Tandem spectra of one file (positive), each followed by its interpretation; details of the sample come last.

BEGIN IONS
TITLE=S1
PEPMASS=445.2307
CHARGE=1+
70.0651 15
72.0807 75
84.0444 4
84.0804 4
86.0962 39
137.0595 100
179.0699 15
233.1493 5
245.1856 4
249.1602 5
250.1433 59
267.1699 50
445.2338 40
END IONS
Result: Tentatively JBIR-94, COc1cc(CCC(=O)NCCCCNC(=O)CCc2ccc(O)c(OC)c2)ccc1O (C24H32N2O6, [M+H]+). tR 147 s.
Annotated peaks: 70.0651: C4H8N+; 72.0807: C4H10N+; 84.0444: C4H6NO+; 84.0804: C5H10N+; 86.0962: C5H12N+; 137.0595: C8H9O2+; 179.0699: C10H11O3+; 233.1493: C10H21N2O4+; 245.1856: C12H25N2O3+; 250.1433: C14H20NO3+; 267.1699: C14H23N2O3+; 445.2338: C24H33N2O6+ (precursor)
Possible structures for C24H32N2O6 [M+H]+ (probability): JBIR-94, COc1cc(CCC(=O)NCCCCNC(=O)CCc2ccc(O)c(OC)c2)ccc1O: 66%; not listed: 34%

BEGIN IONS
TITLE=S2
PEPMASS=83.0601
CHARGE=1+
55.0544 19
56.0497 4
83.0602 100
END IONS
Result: Ion C4H7N2+, likely [M+H]+ of C4H6N2; structure open. tR 147 s.

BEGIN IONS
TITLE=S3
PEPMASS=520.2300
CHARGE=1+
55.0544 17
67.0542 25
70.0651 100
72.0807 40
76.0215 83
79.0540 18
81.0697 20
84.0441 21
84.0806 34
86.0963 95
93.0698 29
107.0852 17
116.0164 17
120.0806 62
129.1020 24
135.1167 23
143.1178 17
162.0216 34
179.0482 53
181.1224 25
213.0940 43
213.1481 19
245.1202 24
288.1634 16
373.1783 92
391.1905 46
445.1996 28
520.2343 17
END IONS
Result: Ion C22H38N3O9S+, likely [M+H]+ of C22H37N3O9S; structure open. This scan alone may not settle the call. tR 147 s.
Annotated peaks: 55.0544: C4H7+; 67.0542: C5H7+; 70.0651: C4H8N+; 72.0807: C4H10N+; 76.0215: C2H6NS+; 79.0540: C6H7+; 81.0697: C6H9+; 84.0441: C4H6NO+; 84.0806: C5H10N+; 86.0963: C5H12N+; 93.0698: C7H9+; 107.0852: C8H11+; 116.0164: C4H6NOS+; 120.0806: C8H10N+; 129.1020: C6H13N2O+; 135.1167: C10H15+; 143.1178: C7H15N2O+; 162.0216: C5H8NO3S+; 181.1224: C11H17O2+; 213.0940: C11H17O2S+; 213.1481: C12H21O3+; 245.1202: C12H21O3S+; 373.1783: C17H29N2O5S+; 391.1905: C20H29N3O3S+•; 445.1996: C20H33N2O7S+ loss of C2H5NO2; 520.2343: C22H38N3O9S+ (precursor)

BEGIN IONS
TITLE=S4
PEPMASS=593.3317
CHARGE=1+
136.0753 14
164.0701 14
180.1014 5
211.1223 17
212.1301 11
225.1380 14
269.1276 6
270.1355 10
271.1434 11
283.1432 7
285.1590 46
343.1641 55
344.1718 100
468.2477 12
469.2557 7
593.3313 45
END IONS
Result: Ion C33H45N4O6+, likely [M+H]+ of C33H44N4O6; structure open. tR 148 s.
Annotated peaks: 136.0753: C8H10NO+; 164.0701: C9H10NO2+; 180.1014: C10H14NO2+; 211.1223: C14H15N2+; 212.1301: C14H16N2+•; 225.1380: C15H17N2+; 269.1276: C16H17N2O2+; 271.1434: C16H19N2O2+; 283.1432: C17H19N2O2+; 285.1590: C17H21N2O2+; 343.1641: C19H23N2O4+; 344.1718: C19H24N2O4+•; 468.2477: C26H34N3O5+; 593.3313: C33H45N4O6+ (precursor)
Possible structures for C33H44N4O6 [M+H]+ (probability): CCC1=C(C)C(CC2=NC(=Cc3[nH]c(CC4NC(=O)C(C)C4CC)c(C)c3CCC(=O)O)C(CCC(=O)O)=C2C)NC1=O (in silico): 17%; not listed: 83%

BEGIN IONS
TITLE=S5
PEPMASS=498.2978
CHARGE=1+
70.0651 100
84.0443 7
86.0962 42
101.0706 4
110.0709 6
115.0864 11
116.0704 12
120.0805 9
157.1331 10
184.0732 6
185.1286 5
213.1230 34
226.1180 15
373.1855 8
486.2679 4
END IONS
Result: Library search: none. Ranked ion formulas (unconfirmed): C25H44N3O5S+ 0.50. Fragments with one fitting formula: 157.1331 C8H17N2O+, 120.0805 C8H10N+, 116.0704 C5H10NO2+, 115.0864 C5H11N2O+, 110.0709 C5H8N3+, 86.0962 C5H12N+, 84.0443 C4H6NO+, 70.0651 C4H8N+. tR 148 s.

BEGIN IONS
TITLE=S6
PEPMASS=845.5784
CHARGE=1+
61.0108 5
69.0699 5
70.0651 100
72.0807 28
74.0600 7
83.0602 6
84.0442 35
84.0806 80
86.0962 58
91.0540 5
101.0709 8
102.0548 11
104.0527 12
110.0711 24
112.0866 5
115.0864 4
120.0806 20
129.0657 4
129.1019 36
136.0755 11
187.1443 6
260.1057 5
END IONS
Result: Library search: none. No confident formula. Fragments with one fitting formula: 136.0755 C8H10NO+, 129.1019 C6H13N2O+, 120.0806 C8H10N+, 110.0711 C5H8N3+, 102.0548 C4H8NO2+, 101.0709 C4H9N2O+, 86.0962 C5H12N+, 84.0806 C5H10N+, 84.0442 C4H6NO+, 83.0602 C4H7N2+, 74.0600 C3H8NO+, 72.0807 C4H10N+, 70.0651 C4H8N+, 69.0699 C5H9+. tR 148 s.

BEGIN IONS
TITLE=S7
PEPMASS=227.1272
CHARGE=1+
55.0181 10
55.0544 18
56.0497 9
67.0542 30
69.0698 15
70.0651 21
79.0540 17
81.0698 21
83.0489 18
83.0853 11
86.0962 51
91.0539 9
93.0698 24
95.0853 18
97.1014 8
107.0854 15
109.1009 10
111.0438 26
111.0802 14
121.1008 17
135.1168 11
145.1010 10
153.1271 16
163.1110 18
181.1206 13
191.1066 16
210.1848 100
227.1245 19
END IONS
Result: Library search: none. No confident formula. Losses from the precursor: 2 H2O to 191.1066, CH2O2 + H2O to 163.1110, C5H8O4 to 95.0853, C6H10O4 to 81.0698. Fragments with one fitting formula: 163.1110 C11H15O+, 153.1271 C10H17O+, 135.1168 C10H15+, 121.1008 C9H13+, 111.0802 C7H11O+, 111.0438 C6H7O2+, 109.1009 C8H13+, 107.0854 C8H11+, 97.1014 C7H13+, 95.0853 C7H11+, 93.0698 C7H9+, 91.0539 C7H7+, 86.0962 C5H12N+, 83.0853 C6H11+, 83.0489 C5H7O+, 81.0698 C6H9+, 79.0540 C6H7+, 70.0651 C4H8N+, 69.0698 C5H9+, 67.0542 C5H7+, 56.0497 C3H6N+, 55.0544 C4H7+, 55.0181 C3H3O+. tR 148 s.

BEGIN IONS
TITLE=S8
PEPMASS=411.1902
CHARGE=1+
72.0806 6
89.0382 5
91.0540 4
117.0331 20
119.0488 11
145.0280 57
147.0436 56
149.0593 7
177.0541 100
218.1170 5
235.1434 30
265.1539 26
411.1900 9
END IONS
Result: Likely COc1cc(C=CC(=O)NCCCCNC(=O)C=Cc2ccc(O)cc2)ccc1O (C23H26N2O5, [M+H]+). tR 149 s.
Annotated peaks: 72.0806: C4H10N+; 89.0382: C7H5+; 91.0540: C7H7+ benzyl/tropylium; 117.0331: C8H5O+; 119.0488: C8H7O+; 145.0280: C9H5O2+; 147.0436: C9H7O2+ coumaroyl acylium; 149.0593: C9H9O2+; 177.0541: C10H9O3+ feruloyl acylium; 218.1170: C13H16NO2+; 235.1434: C13H19N2O2+; 265.1539: C14H21N2O3+; 411.1900: C23H27N2O5+ (precursor)
Possible structures for C23H26N2O5 [M+H]+ (probability): COc1cc(C=CC(=O)NCCCCNC(=O)C=Cc2ccc(O)cc2)ccc1O: 73%; Coumaroyl feruloylputrescine, COc1cc(C=CC(=O)N(CCCCN)C(=O)C=Cc2ccc(O)cc2)ccc1O: 4%; not listed: 23%

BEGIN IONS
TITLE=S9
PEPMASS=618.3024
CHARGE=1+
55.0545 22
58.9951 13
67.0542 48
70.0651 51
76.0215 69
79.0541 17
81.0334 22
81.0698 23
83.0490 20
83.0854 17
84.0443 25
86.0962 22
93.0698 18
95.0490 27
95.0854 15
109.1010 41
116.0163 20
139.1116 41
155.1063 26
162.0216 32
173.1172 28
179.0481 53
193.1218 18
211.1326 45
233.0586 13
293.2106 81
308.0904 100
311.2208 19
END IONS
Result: Best ion formula, uncertain: C28H48N3O10S+. tR 149 s.
Annotated peaks: 55.0545: C4H7+; 58.9951: C2H3S+; 67.0542: C5H7+; 70.0651: C4H8N+; 76.0215: C2H6NS+; 79.0541: C6H7+; 81.0334: C5H5O+; 81.0698: C6H9+; 83.0490: C5H7O+; 83.0854: C6H11+; 84.0443: C4H6NO+; 86.0962: C5H12N+; 93.0698: C7H9+; 95.0490: C6H7O+; 95.0854: C7H11+; 109.1010: C8H13+; 116.0163: C4H6NOS+; 139.1116: C9H15O+; 155.1063: C9H15O2+; 162.0216: C5H8NO3S+; 173.1172: C9H17O3+; 193.1218: C12H17O2+; 211.1326: C12H19O3+; 293.2106: C18H29O3+; 311.2208: C18H31O4+
Possible structures for C28H47N3O10S [M+H]+ (probability): CCCCCC(O)C(C=CC(=O)CCCCCCCC(=O)O)SCC(NC(=O)CCC(N)C(=O)O)C(=O)NCC(=O)O (in silico): 11%; not listed: 89%

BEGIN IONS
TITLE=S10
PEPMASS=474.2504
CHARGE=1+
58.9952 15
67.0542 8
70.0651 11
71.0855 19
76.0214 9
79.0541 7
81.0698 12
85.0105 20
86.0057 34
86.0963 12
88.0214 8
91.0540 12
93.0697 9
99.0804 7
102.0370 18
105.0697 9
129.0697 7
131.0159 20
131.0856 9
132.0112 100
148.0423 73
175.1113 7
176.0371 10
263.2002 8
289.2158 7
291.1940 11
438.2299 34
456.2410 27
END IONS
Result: Ion C23H40NO7S+, likely [M+H]+ of C23H39NO7S; structure open. tR 150 s.
Annotated peaks: 58.9952: C2H3S+; 67.0542: C5H7+; 70.0651: C4H8N+; 71.0855: C5H11+; 76.0214: C2H6NS+; 79.0541: C6H7+; 81.0698: C6H9+; 85.0105: C4H5S+; 86.0057: C3H4NS+; 86.0963: C5H12N+; 88.0214: C3H6NS+; 91.0540: C7H7+; 93.0697: C7H9+; 99.0804: C6H11O+; 102.0370: C4H8NS+; 105.0697: C8H9+; 129.0697: C10H9+; 131.0159: C5H7O2S+; 131.0856: C10H11+; 132.0112: C4H6NO2S+; 148.0423: C5H10NO2S+; 175.1113: C12H15O+; 176.0371: C6H10NO3S+; 263.2002: C17H27O2+; 289.2158: C19H29O2+; 291.1940: C18H27O3+; 438.2299: C23H36NO5S+ loss of 2 H2O; 456.2410: C23H38NO6S+ loss of H2O

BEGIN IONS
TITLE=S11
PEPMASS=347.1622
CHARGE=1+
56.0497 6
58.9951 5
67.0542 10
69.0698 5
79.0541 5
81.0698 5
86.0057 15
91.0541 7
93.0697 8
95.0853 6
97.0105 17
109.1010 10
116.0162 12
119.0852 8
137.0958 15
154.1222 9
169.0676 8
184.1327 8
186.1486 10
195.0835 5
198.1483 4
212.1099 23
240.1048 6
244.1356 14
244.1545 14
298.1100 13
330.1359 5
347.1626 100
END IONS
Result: Best ion formula, uncertain: C15H27N2O5S+. The call may need more than this one scan. tR 150 s.
Annotated peaks: 56.0497: C3H6N+; 58.9951: C2H3S+; 67.0542: C5H7+; 69.0698: C5H9+; 79.0541: C6H7+; 81.0698: C6H9+; 86.0057: C3H4NS+; 91.0541: C7H7+; 93.0697: C7H9+; 95.0853: C7H11+; 97.0105: C5H5S+; 109.1010: C8H13+; 116.0162: C4H6NOS+; 119.0852: C9H11+; 137.0958: C9H13O+; 154.1222: C9H16NO+; 169.0676: C9H13OS+; 184.1327: C10H18NO2+; 186.1486: C10H20NO2+; 195.0835: C11H15OS+; 198.1483: C11H20NO2+; 212.1099: C11H18NOS+; 240.1048: C12H18NO2S+; 244.1356: C12H22NO2S+; 244.1545: C12H22NO4+; 298.1100: C14H20NO4S+ loss of CH7NO; 330.1359: C15H24NO5S+ loss of NH3; 347.1626: C15H27N2O5S+ (precursor)

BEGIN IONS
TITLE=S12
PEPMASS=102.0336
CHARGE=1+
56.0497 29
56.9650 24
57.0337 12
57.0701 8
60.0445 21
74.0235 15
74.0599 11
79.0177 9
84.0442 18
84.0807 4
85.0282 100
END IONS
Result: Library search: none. No confident formula. tR 150 s.

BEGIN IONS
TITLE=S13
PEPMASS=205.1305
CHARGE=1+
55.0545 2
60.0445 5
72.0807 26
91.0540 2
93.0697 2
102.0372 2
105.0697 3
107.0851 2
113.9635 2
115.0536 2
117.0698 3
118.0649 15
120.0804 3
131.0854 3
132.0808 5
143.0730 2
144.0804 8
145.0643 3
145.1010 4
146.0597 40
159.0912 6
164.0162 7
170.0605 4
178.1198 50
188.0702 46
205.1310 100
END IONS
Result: Best ion formula, uncertain: C10H18N2NaO+. tR 152 s.

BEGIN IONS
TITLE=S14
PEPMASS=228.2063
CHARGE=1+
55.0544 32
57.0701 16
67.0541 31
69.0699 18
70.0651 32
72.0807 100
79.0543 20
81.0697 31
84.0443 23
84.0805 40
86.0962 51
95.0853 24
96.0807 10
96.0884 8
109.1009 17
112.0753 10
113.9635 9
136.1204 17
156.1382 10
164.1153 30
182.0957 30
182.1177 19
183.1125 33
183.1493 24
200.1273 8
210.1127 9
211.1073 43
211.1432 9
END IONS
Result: Ion formula C12H26N3O+; adduct and structure open. This scan alone may not settle the call. tR 153 s.
Annotated peaks: 55.0544: C4H7+; 57.0701: C4H9+; 67.0541: C5H7+; 69.0699: C5H9+; 70.0651: C4H8N+; 72.0807: C4H10N+; 79.0543: C6H7+; 81.0697: C6H9+; 84.0443: C4H6NO+; 84.0805: C5H10N+; 86.0962: C5H12N+; 95.0853: C7H11+; 96.0807: C6H10N+; 109.1009: C8H13+; 112.0753: C6H10NO+; 156.1382: C9H18NO+ loss of C3H8N2; 183.1493: C10H19N2O+ loss of C2H7N

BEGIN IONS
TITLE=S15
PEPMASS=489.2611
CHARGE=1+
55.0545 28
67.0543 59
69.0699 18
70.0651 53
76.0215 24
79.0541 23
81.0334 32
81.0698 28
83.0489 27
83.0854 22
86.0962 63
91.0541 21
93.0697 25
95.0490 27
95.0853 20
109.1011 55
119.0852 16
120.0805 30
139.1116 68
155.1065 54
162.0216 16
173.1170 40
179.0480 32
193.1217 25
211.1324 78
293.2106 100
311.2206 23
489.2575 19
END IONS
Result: Best ion formula, uncertain: C23H41N2O7S+. This ion alone may not settle the call. tR 153 s.
Annotated peaks: 55.0545: C4H7+; 67.0543: C5H7+; 69.0699: C5H9+; 70.0651: C4H8N+; 76.0215: C2H6NS+; 79.0541: C6H7+; 81.0334: C5H5O+; 81.0698: C6H9+; 83.0489: C5H7O+; 83.0854: C6H11+; 86.0962: C5H12N+; 91.0541: C7H7+; 93.0697: C7H9+; 95.0490: C6H7O+; 95.0853: C7H11+; 109.1011: C8H13+; 119.0852: C9H11+; 120.0805: C8H10N+; 139.1116: C9H15O+; 155.1065: C9H15O2+; 162.0216: C5H8NO3S+; 173.1170: C9H17O3+; 193.1217: C12H17O2+; 211.1324: C12H19O3+; 293.2106: C18H29O3+; 311.2206: C18H31O4+; 489.2575: C23H41N2O7S+ (precursor)

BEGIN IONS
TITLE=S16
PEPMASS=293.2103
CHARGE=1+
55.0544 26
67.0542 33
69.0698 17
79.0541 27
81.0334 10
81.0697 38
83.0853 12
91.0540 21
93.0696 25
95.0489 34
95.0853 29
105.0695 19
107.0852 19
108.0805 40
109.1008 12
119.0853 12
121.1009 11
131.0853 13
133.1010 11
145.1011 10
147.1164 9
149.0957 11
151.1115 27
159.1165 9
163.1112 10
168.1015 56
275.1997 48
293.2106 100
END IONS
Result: Ion formula C18H29O3+; adduct and structure open. tR 154 s.
Annotated peaks: 55.0544: C4H7+; 67.0542: C5H7+; 69.0698: C5H9+; 79.0541: C6H7+; 81.0334: C5H5O+; 81.0697: C6H9+; 83.0853: C6H11+; 91.0540: C7H7+; 93.0696: C7H9+; 95.0489: C6H7O+; 95.0853: C7H11+; 105.0695: C8H9+; 107.0852: C8H11+; 109.1008: C8H13+; 119.0853: C9H11+; 121.1009: C9H13+; 131.0853: C10H11+; 133.1010: C10H13+; 145.1011: C11H13+; 147.1164: C11H15+; 149.0957: C10H13O+; 151.1115: C10H15O+; 159.1165: C12H15+; 163.1112: C11H15O+; 275.1997: C18H27O2+ loss of H2O; 293.2106: C18H29O3+ (precursor)

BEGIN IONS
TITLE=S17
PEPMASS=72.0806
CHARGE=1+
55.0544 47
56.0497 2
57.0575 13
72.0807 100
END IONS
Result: Ion formula C4H10N+; adduct and structure open. May be an in-source fragment. tR 154 s.
Annotated peaks: 55.0544: C4H7+ loss of NH3; 56.0497: C3H6N+ loss of CH4; 72.0807: C4H10N+ (precursor)

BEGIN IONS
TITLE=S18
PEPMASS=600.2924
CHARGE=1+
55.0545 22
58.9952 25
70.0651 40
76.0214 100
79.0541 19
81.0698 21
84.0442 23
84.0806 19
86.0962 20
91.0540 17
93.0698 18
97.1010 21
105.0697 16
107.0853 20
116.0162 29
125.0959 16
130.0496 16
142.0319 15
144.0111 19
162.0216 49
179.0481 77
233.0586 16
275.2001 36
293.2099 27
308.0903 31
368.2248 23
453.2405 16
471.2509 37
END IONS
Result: Best ion formula, uncertain: C28H46N3O9S+. Class: Carboxylic acids and derivatives. tR 154 s.
Annotated peaks: 55.0545: C4H7+; 58.9952: C2H3S+; 70.0651: C4H8N+; 76.0214: C2H6NS+; 79.0541: C6H7+; 81.0698: C6H9+; 84.0442: C4H6NO+; 84.0806: C5H10N+; 86.0962: C5H12N+; 91.0540: C7H7+; 93.0698: C7H9+; 97.1010: C7H13+; 105.0697: C8H9+; 107.0853: C8H11+; 116.0162: C4H6NOS+; 125.0959: C8H13O+; 130.0496: C5H8NO3+; 142.0319: C6H8NOS+; 144.0111: C5H6NO2S+; 162.0216: C5H8NO3S+; 275.2001: C18H27O2+; 293.2099: C18H29O3+; 368.2248: C20H34NO3S+; 453.2405: C23H37N2O5S+; 471.2509: C23H39N2O6S+

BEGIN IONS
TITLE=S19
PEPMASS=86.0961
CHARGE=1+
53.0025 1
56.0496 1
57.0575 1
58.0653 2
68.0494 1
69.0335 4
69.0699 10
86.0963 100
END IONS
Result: Ion C5H12N+, likely [M+H]+ of C5H11N; structure open. tR 155 s.
Annotated peaks: 56.0496: C3H6N+ loss of C2H6; 58.0653: C3H8N+ loss of C2H4; 69.0699: C5H9+ loss of NH3; 86.0963: C5H12N+ (precursor)
Possible structures for C5H11N [M+H]+ (probability): pentan-2-imine, CCCC(C)=N: 7%; Piperidine, C1CCNCC1: 7%; not listed: 86%

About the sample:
Organism or sample type: Mus musculus
Instrument: Q Exactive
Run details: health: Chagas disease (infected); stomach position: left; material: stomach tissue; method: C8 reverse phase, positive ESI, Q Exactive Plus, ddMS2; time: 89 days
Title: Mice GIMap Stomach Positive
